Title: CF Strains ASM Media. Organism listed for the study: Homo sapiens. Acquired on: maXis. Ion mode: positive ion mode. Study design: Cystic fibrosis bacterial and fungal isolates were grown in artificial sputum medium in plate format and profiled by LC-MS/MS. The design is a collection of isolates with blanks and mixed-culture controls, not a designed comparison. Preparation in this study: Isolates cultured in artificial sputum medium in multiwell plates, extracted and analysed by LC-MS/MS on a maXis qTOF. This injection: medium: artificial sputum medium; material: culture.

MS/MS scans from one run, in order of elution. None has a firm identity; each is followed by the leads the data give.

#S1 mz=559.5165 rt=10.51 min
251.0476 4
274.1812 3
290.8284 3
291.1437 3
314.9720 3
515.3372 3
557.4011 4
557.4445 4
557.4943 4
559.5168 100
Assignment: Best ion formula, uncertain: C34H68N2NaO2+. This ion alone may not settle the call.

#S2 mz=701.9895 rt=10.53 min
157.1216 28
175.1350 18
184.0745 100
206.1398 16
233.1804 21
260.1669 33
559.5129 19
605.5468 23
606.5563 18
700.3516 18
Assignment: No confident match or formula.

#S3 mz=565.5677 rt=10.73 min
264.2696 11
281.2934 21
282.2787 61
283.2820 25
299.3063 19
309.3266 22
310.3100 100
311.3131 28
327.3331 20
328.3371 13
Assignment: Best ion formula, uncertain: C36H73N2O2+.
Peaks:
264.2696: C18H34N+
281.2934: C18H37N2+
282.2787: C18H36NO+
299.3063: C18H39N2O+
309.3266: C20H41N2+
310.3100: C20H40NO+
Candidates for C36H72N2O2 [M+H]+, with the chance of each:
N-[2-(hexadecanoylamino)ethyl]octadecanamide, CCCCCCCCCCCCCCCCCC(=O)NCCNC(=O)CCCCCCCCCCCCCCC (0.20)
N-[4-(hexadecanoylamino)butyl]hexadecanamide, CCCCCCCCCCCCCCCC(=O)NCCCCNC(=O)CCCCCCCCCCCCCCC (0.08)
not listed (0.72)

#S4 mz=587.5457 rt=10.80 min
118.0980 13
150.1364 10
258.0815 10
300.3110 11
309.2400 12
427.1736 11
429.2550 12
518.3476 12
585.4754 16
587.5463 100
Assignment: Best ion formula, uncertain: C36H72N2NaO2+. This ion alone may not settle the call.

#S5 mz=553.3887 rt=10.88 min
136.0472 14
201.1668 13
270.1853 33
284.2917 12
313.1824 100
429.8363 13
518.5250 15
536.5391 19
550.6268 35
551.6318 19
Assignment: Best ion formula, uncertain: C33H54NaO5+. This scan alone may not settle the call. Some main peaks are unassigned, so the spectrum may be mixed.

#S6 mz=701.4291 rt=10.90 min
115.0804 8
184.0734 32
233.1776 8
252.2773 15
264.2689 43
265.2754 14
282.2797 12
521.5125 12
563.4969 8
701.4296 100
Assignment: No confident match or formula.

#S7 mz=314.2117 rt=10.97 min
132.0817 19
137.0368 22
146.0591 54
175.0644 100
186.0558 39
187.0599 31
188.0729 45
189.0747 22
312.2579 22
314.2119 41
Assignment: Likely formula C20H27NO2 ([M+H]+, ion C20H28NO2+). Some main peaks are unassigned, so the spectrum may be mixed.

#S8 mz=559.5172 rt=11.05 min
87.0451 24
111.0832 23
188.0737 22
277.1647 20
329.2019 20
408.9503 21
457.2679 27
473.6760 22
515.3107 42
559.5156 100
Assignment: Best ion formula, uncertain: C34H68N2NaO2+. This ion alone may not settle the call. Some main peaks are unassigned, so the spectrum may be mixed.
